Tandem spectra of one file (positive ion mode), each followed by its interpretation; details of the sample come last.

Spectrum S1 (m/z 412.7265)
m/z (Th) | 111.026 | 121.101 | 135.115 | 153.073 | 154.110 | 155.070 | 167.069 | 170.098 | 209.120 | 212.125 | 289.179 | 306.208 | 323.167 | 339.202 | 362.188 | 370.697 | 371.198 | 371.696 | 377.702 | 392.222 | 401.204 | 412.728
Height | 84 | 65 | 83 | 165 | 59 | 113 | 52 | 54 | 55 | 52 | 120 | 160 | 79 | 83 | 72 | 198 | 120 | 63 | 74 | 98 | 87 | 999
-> Fragments with one fitting formula: 121.101 C9H13+. It comes off at 6.9 min.

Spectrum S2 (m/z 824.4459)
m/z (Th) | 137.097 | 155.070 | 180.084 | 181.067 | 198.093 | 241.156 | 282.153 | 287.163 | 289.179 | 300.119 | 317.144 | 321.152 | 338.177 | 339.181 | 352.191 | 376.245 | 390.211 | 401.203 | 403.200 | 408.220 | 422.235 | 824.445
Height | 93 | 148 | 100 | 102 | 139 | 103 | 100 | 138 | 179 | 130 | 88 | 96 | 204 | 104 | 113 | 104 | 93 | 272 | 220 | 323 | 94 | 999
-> Fragments with one fitting formula: 137.097 C9H13O+. It comes off at 7.0 min.

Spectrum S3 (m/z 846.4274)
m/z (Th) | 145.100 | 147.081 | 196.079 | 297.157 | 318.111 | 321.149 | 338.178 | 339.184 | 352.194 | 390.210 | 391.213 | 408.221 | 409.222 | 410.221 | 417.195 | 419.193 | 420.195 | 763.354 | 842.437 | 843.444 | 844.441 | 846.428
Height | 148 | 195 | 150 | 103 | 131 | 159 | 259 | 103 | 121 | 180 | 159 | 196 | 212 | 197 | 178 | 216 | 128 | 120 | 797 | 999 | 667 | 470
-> Fragments with one fitting formula: 145.100 C11H13+. It comes off at 7.0 min.

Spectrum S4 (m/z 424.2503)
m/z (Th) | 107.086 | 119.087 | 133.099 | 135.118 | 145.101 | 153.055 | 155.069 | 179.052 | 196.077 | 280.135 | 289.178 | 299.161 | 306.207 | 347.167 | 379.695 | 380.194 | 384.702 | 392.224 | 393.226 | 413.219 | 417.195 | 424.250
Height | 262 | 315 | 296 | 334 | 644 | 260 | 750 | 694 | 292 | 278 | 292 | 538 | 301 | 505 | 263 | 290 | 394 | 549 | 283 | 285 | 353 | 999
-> Losses from the precursor: CH4O to 392.224. Fragments with one fitting formula: 145.101 C11H13+, 135.118 C10H15+, 107.086 C8H11+. It comes off at 7.0 min.

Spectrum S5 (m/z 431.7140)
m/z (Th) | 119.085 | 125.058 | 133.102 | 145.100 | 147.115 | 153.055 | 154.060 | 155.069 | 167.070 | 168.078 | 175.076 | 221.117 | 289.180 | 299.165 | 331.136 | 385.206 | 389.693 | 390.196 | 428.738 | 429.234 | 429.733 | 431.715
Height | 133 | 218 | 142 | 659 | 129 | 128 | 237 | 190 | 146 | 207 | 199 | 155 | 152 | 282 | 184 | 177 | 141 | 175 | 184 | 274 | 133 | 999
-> Fragments with one fitting formula: 153.055 C8H9O3+, 119.085 C9H11+. It comes off at 7.0 min.

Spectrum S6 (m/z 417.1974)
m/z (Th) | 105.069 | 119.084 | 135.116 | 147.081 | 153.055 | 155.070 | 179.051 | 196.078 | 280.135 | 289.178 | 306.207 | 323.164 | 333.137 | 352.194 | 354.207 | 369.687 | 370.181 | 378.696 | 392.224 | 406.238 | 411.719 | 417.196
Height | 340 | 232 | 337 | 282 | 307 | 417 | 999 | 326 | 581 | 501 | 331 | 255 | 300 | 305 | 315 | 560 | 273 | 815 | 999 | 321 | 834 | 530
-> Fragments with one fitting formula: 135.116 C10H15+, 105.069 C8H9+. It comes off at 7.0 min.

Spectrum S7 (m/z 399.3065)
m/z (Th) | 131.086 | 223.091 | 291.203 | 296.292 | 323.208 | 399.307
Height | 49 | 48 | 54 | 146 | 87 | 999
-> Ion formula probably C21H44NaO5+. This ion alone may not settle the call. It comes off at 7.0 min.

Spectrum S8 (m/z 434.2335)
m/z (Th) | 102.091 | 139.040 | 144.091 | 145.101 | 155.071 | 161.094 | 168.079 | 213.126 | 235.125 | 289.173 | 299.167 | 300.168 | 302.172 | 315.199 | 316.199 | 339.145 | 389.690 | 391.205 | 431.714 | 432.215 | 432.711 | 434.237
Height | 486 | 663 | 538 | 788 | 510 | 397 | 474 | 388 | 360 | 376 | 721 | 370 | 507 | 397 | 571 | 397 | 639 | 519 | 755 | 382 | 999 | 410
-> Fragments with one fitting formula: 145.101 C11H13+. It comes off at 7.0 min.

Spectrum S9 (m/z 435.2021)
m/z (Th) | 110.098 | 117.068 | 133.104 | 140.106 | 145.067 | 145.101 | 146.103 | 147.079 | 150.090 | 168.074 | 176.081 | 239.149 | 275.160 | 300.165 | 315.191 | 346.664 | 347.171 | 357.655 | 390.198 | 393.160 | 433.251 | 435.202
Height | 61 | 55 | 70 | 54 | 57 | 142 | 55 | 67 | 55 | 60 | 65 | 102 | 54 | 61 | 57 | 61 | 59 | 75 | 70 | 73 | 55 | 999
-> Fragments with one fitting formula: 145.101 C11H13+. It comes off at 7.1 min.

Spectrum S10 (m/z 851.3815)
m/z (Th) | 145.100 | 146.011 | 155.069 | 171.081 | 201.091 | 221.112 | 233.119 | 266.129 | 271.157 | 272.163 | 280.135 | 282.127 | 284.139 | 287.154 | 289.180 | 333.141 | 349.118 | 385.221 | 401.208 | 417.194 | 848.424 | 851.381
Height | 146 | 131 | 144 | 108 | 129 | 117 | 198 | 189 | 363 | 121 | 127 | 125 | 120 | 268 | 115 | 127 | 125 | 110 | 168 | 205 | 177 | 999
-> No annotation. It comes off at 7.1 min.

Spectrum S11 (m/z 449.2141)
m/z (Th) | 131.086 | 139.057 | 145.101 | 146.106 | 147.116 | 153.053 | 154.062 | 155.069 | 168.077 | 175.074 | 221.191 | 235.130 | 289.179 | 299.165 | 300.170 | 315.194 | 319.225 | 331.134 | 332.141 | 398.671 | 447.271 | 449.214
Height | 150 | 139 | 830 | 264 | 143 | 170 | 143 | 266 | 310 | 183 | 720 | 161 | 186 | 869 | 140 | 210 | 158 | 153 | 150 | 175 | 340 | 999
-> Tentative formulas, best first: C22H34NaO8+ (86% of fragment height). Fragments with one fitting formula: 145.101 C11H13+, 131.086 C10H11+. It comes off at 7.1 min.

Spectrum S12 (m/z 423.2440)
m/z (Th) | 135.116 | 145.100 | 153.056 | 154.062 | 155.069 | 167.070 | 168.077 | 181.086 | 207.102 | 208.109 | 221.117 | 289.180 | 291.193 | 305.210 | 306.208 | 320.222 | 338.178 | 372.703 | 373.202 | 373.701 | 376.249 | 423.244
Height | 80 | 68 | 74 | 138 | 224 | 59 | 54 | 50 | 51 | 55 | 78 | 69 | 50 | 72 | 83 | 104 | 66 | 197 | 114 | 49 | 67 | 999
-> Fragments with one fitting formula: 135.116 C10H15+. It comes off at 7.1 min.

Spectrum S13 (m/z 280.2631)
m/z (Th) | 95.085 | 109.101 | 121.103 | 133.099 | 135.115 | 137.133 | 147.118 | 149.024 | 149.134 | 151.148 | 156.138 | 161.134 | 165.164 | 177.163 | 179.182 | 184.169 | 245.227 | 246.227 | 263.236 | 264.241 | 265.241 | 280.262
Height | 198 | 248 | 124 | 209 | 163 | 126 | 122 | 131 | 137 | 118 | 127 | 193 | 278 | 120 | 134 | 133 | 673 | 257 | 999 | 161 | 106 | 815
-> Tentatively the lipid FA 18:2 amide (C18H33NO, [M+H]+). It comes off at 7.1 min.
Assigned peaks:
  280.262 = C18H34NO+ precursor
  263.236 = C18H31O+
  245.227 = C18H29+
  184.169 = C11H22NO+
  177.163 = C13H21+
  165.164 = C12H21+
  156.138 = C9H18NO+
  151.148 = C11H19+
  137.133 = C10H17+
  109.101 = C8H13+
  95.085 = C7H11+

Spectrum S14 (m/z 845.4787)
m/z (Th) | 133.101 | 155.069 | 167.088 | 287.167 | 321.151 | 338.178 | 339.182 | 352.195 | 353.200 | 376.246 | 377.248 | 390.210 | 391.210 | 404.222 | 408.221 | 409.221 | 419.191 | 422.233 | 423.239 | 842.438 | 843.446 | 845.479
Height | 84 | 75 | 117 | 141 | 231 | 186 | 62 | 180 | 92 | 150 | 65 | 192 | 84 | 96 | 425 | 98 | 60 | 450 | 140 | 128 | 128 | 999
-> Fragments with one fitting formula: 133.101 C10H13+. It comes off at 7.1 min.

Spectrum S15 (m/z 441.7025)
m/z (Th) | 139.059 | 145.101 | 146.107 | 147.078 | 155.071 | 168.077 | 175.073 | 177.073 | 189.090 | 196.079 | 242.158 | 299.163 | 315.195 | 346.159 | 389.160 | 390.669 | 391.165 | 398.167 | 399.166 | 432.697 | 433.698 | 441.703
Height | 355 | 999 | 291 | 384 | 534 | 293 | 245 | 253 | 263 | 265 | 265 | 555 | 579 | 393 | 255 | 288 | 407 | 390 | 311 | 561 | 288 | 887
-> Fragments with one fitting formula: 155.071 C8H11O3+, 145.101 C11H13+. It comes off at 7.2 min.

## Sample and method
Organism or sample type: Cyanobacteria
Mass spectrometer: maXis
Data set: Cyanobacteria Plate 32 33 34
